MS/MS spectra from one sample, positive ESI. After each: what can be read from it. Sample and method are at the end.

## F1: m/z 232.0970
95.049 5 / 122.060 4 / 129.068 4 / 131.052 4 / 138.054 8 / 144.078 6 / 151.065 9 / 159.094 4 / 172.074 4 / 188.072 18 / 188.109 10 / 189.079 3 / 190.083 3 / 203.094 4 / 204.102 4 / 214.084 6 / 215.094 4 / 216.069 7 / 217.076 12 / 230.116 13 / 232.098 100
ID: Ion formula probably C13H14NO3+. This spectrum alone may not be enough to confirm it. RT 1.5 min.

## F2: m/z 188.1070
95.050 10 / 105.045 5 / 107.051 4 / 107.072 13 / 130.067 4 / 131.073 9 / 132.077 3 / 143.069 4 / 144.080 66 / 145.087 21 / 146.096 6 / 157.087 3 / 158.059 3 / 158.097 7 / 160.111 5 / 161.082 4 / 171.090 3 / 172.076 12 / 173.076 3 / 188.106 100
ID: Ion formula probably C12H14NO+. This spectrum alone may not be enough to confirm it. Confidence 0.80. RT 1.5 min.
Assigned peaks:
- 95.050 = C6H7O+
- 131.073 = C9H9N+•
- 144.080 = C10H10N+
- 146.096 = C10H12N+
- 158.097 = C11H12N+
- 160.111 = C11H14N+
- 172.076 = C11H10NO+
- 188.106 = precursor

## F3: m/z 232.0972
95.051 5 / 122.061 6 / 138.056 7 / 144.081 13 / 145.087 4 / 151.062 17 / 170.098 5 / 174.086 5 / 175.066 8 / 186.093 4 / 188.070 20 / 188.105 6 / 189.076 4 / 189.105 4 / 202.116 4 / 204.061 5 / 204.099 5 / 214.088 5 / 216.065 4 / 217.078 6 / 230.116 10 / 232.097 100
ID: Ion formula probably C13H14NO3+. This spectrum alone may not be enough to confirm it. RT 1.6 min.

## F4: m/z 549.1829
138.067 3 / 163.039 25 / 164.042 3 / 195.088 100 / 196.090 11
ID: Formula candidates: C25H33N4O6S2+ 0.10. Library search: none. RT 2.1 min.

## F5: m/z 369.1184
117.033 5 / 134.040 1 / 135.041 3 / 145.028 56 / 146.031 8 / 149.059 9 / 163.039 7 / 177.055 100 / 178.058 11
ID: [M+H]+ of C17H20O9; best candidate, uncertain: 3-O-Feruloylquinic acid, COc1cc(C=CC(=O)OC2CC(O)(C(=O)O)CC(O)C2O)ccc1O. Likely class: Organooxygen compounds. Confidence 0.69. RT 2.4 min.
Assigned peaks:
- 117.033 = C8H5O+
- 145.028 = C9H5O2+
- 149.059 = C9H9O2+
- 163.039 = C9H7O3+
- 177.055 = C10H9O3+
Chance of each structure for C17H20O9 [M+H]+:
- 69% 3-O-Feruloylquinic acid, COc1cc(C=CC(=O)OC2CC(O)(C(=O)O)CC(O)C2O)ccc1O
- 8% COc1ccc(C=CC(=O)OC2CC(O)(C(=O)O)CC(O)C2O)cc1O
- 4% 4-Feruloylquinic acid, COc1cc(C=CC(=O)OC2C(O)CC(O)(C(=O)O)CC2O)ccc1O
- 19% other

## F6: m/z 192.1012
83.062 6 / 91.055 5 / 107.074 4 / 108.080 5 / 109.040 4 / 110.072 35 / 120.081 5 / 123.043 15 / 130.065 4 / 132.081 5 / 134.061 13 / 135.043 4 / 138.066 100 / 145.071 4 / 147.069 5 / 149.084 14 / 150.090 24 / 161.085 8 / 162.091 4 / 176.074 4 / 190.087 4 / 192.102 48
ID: Ion formula C11H14NO2+; adduct and structure open. This scan alone may not settle the call. RT 2.7 min.

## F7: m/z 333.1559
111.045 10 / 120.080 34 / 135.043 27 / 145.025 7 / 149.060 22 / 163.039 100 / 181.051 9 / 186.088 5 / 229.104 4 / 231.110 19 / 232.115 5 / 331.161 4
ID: Formula candidates: C16H21N4O4+ 0.58. Top candidate: [M+H]+ of C16H20N4O4. Under C16H21N4O4+: assigned ions: 186.088 C7H12N3O3+, 163.039 C9H7O3+, 149.060 C9H9O2+, 145.025 C4H5N2O4+, 120.080 C8H10N+, 111.045 C6H7O2+. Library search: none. RT 2.8 min.

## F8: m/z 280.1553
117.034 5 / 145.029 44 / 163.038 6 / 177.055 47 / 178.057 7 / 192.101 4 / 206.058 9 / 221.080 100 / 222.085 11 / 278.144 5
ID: Ion formula C15H22NO4+; adduct and structure open. RT 2.8 min.

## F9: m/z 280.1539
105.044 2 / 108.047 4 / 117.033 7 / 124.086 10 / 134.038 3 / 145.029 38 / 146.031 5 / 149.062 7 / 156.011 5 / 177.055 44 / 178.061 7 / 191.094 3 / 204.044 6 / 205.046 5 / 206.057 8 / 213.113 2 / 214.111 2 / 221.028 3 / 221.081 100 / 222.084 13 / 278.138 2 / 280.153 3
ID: Likely Feruloylcholine, COc1cc(C=CC(=O)OCC[N+](C)(C)C)ccc1O (C15H22NO4, [M]+). Likely class: Cinnamic acids and derivatives. Confidence 0.76. RT 2.9 min.
Assigned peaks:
- 117.033 = C8H5O+
- 145.029 = C9H5O2+
- 177.055 = C10H9O3+ feruloyl acylium
- 221.081 = C12H13O4+
- 280.153 = precursor
Chance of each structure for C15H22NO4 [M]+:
- 76% Feruloylcholine, COc1cc(C=CC(=O)OCC[N+](C)(C)C)ccc1O
- 5% COc1ccc(C=CC(=O)OCC[N+](C)(C)C)cc1O
- 19% other

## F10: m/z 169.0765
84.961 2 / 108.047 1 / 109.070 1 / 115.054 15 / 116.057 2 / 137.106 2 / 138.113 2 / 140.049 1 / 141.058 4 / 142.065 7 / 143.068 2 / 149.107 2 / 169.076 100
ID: Precursor loses HCN to 142.065. Formula candidates: C11H9N2+ 0.60. Top candidate: [M+H]+ of C11H8N2. Under C11H9N2+: peaks explained: 142.065 C10H8N+, 140.049 C10H6N+, 115.054 C9H7+. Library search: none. RT 3.0 min.

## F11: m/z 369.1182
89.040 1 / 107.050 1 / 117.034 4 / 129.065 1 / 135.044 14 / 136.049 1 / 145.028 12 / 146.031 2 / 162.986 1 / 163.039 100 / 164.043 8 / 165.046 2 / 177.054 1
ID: Ion C17H21O9+, likely [M+H]+ of C17H20O9; structure open. Likely class: Cinnamic acids and derivatives. Confidence 0.99. RT 3.0 min.
Assigned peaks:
- 117.034 = C8H5O+
- 135.044 = C8H7O2+
- 145.028 = C9H5O2+
- 163.039 = C9H7O3+
Chance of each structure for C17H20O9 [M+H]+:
- 30% Methyl chlorogenate, COC(=O)C1(O)CC(O)C(O)C(OC(=O)C=Cc2ccc(O)c(O)c2)C1
- 11% Methyl-4-O-caffeoylquinate, COC(=O)C1(O)CC(O)C(OC(=O)C=Cc2ccc(O)c(O)c2)C(O)C1
- 7% 3-O-caffeoyl-1-methylquinic acid, COC1(C(=O)O)CC(O)C(O)C(OC(=O)C=Cc2ccc(O)c(O)c2)C1
- 3% COC1(C(=O)O)CC(O)C(OC(=O)C=Cc2ccc(O)c(O)c2)C(O)C1
- 3% COC1(C(=O)O)CCC(OC(=O)C=Cc2ccc(O)c(O)c2)C(O)C1O
- 46% other

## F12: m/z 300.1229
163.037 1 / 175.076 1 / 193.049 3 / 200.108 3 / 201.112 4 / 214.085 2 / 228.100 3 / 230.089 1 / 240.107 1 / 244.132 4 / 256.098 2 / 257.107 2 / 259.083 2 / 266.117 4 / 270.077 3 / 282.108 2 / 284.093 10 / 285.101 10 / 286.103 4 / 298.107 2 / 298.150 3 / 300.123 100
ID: Ion formula C17H18NO4+; adduct and structure open. RT 3.0 min.

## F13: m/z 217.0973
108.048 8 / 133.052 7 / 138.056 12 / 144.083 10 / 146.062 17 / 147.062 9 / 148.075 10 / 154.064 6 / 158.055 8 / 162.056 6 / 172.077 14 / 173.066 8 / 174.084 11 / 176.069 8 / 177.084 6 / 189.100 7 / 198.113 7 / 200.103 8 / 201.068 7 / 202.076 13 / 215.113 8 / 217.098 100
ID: Ion formula C12H13N2O2+; adduct and structure open. RT 3.3 min.

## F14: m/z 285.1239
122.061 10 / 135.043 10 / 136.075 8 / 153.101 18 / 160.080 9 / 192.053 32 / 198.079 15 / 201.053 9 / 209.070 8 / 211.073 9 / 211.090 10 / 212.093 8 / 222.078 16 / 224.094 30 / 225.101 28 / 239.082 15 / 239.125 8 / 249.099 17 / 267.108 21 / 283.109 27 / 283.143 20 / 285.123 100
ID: Ion formula probably C16H17N2O3+. RT 3.3 min.

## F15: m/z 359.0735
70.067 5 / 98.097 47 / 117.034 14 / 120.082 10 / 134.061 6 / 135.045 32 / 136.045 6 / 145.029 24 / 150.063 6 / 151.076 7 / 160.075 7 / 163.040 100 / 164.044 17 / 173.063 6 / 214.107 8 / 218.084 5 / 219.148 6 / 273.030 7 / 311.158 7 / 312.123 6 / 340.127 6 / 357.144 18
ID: [M+Na]+ of C16H16O8; a weak lead is Dattelic acid, O=C(C=Cc1ccc(O)c(O)c1)OC1CC(C(=O)O)=CC(O)C1O or something close to it. Likely class: Cinnamic acids and derivatives. Confidence 0.55. RT 3.4 min.
Assigned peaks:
- 117.034 = C8H5O+
- 135.045 = C8H7O2+
- 145.029 = C9H5O2+
- 151.076 = C9H11O2+
- 163.040 = C9H7O3+
Chance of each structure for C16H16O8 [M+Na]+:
- 20% Dattelic acid, O=C(C=Cc1ccc(O)c(O)c1)OC1CC(C(=O)O)=CC(O)C1O
- 8% 3-Caffeoylquinic acid lactone, O=C(C=Cc1ccc(O)c(O)c1)OC1CC2(O)CC(OC2=O)C1O
- 6% O=C(C=Cc1ccc(O)c(O)c1)OC(=O)C1=CC(O)C(O)C(O)C1
- 6% O=C(C=Cc1ccc(O)c(O)c1)OC12CC(O)C(O)C(C1)OC2=O
- 6% 4-o-caffeoylshikimic acid, O=C(C=Cc1ccc(O)c(O)c1)OC1C(O)C=C(C(=O)O)CC1O
- 54% other

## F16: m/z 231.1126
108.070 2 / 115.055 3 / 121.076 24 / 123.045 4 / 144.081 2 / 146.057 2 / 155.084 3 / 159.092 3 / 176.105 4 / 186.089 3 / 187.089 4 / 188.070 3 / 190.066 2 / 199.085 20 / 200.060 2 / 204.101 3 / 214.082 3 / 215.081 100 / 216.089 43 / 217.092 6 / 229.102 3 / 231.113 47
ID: Ion C13H15N2O2+, likely [M+H]+ of C13H14N2O2; structure open. Confidence 0.84. RT 4.0 min.
Assigned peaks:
- 121.076 = C7H9N2+
- 215.081 = C12H11N2O2+
- 216.089 = C12H12N2O2+•
- 231.113 = precursor
Chance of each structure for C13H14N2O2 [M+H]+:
- 8% 2-methoxy-4-[(E)-2-(5-methyl-1H-pyrazol-3-yl)ethenyl]phenol, COc1cc(C=Cc2cc(C)[nH]n2)ccc1O
- 5% 3-methoxy-4-[(E)-2-(5-methyl-1H-pyrazol-3-yl)ethenyl]phenol, COc1cc(O)ccc1C=Cc1cc(C)[nH]n1
- 4% 2-methoxy-5-[2-(5-methyl-1H-pyrazol-3-yl)ethenyl]phenol, COc1ccc(C=Cc2cc(C)[nH]n2)cc1O
- 83% other

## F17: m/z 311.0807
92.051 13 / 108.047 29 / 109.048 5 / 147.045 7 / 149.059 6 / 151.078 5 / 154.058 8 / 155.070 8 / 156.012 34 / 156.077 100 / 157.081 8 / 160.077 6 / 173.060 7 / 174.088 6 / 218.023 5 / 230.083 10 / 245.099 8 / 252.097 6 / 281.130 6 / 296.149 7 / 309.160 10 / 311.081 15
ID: Likely Sulfadimethoxine, COc1cc(NS(=O)(=O)c2ccc(N)cc2)nc(OC)n1 (C12H14N4O4S, [M+H]+). Likely class: Benzene and substituted derivatives. Confidence 0.73. RT 4.4 min.
Assigned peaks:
- 147.045 = C9H7O2+
- 149.059 = C9H9O2+
- 155.070 = C8H11O3+
- 156.012 = C6H6NO2S+
- 156.077 = C6H10N3O2+
- 174.088 = C6H12N3O3+
- 218.023 = C6H8N3O4S+
- 311.081 = precursor
Chance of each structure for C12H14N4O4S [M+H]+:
- 73% Sulfadimethoxine, COc1cc(NS(=O)(=O)c2ccc(N)cc2)nc(OC)n1
- 9% sulphamoprine, COc1cc(OC)nc(NS(=O)(=O)c2ccc(N)cc2)n1
- 5% Sulfadoxine, COc1ncnc(NS(=O)(=O)c2ccc(N)cc2)c1OC
- 13% other

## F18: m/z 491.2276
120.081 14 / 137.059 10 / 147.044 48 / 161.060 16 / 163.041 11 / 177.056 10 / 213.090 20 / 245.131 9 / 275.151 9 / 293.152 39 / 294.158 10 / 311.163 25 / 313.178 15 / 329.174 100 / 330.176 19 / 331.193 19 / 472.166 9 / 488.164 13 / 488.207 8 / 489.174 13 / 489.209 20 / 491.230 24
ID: Precursor loses C6H10O5 to 329.174. Low-mass fragments fit 120.081 C8H10N+. Formula: undetermined. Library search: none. RT 4.4 min.

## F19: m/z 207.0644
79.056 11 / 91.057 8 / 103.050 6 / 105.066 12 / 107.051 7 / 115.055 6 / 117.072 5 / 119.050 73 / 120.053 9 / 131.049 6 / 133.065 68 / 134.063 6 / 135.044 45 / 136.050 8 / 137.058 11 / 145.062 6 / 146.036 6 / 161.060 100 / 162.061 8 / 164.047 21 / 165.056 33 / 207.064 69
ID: Precursor loses CH2O2 to 161.060, C2H2O3 to 133.065. Low-mass fragments fit 105.066 C3H9N2O2+, 103.050 C3H7N2O2+. Formula: undetermined. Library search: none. RT 4.7 min.

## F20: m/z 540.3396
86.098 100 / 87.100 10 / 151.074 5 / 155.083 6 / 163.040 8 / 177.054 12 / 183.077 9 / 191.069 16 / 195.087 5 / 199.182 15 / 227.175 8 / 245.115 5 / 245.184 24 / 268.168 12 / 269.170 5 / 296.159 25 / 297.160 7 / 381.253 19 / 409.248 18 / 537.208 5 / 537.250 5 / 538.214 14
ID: Ion C26H46N5O7+, likely [M+H]+ of C26H45N5O7; structure open. RT 4.7 min.

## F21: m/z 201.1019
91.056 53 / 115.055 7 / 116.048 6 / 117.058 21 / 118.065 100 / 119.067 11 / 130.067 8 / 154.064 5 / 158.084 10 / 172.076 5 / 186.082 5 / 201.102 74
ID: Ion formula probably C12H13N2O+. This spectrum alone may not be enough to confirm it. Confidence 0.83. RT 4.9 min.
Assigned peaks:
- 115.055 = C9H7+
- 118.065 = C8H8N+
- 154.064 = C11H8N+
- 158.084 = C10H10N2+•
- 172.076 = C11H10NO+
- 201.102 = precursor
Chance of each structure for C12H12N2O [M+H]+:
- 24% 4-benzylidene-2-ethyl-1H-imidazol-5-one, CCC1=NC(=Cc2ccccc2)C(=O)N1
- 9% 2-benzylidene-5-methyliminopyrrolidin-3-one, CN=C1CC(=O)C(=Cc2ccccc2)N1
- 4% 5-benzylidene-2,3-dimethylimidazol-4-one, CC1=NC(=Cc2ccccc2)C(=O)N1C
- 63% other

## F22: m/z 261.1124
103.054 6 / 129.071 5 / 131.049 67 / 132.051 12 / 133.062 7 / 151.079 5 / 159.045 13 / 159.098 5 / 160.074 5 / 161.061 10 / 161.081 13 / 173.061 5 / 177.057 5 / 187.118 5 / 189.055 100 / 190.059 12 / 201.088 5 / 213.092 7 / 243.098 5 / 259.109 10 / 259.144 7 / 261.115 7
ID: [M+H-H2O]+ of C15H18O5; best candidate, uncertain: Meranzin, COc1ccc2ccc(=O)oc2c1CC(O)C(C)(C)O. Another ion of the same compound would help confirm this. Confidence 0.50. RT 5.4 min.
Assigned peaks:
- 103.054 = C8H7+
- 131.049 = C9H7O+
- 161.081 = C7H13O4+
- 173.061 = C11H9O2+
- 189.055 = C11H9O3+
- 213.092 = C14H13O2+

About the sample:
Source given for the study: food metagenome
MS platform: maXis
Study design: Global FoodOmics survey of fruit and vegetable metabolomes from many different foods, extracted with ethanol and profiled by untargeted LC-MS/MS. Each food item is a separate sample, with blanks and a standard mix as controls.
Sample: method: dilution 1x; material: AA Kenyan coffee beans raw; extract: ethanol
Project: GFOP - Food - Plate16 fruit/veg
Tags: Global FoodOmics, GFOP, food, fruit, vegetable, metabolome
